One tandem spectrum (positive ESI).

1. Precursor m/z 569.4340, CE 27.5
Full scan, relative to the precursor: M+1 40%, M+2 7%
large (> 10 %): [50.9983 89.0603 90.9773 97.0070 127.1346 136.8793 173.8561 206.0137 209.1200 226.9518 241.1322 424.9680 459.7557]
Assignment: Composition C35H62KO3+; not identified further. Another ion of the same compound would help confirm this. Much of the strong signal is not assigned to this ion. Eluted at 1948 s.

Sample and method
Sample origin: Homo sapiens
Acquired on: Thermo Q Exactive Orbitrap
Extract: hexane phase
Strain: TERT-hWA
Material: Adipocyte spheroids
Time: day 12
Treatment: adipogenic differentiation cocktail
Method: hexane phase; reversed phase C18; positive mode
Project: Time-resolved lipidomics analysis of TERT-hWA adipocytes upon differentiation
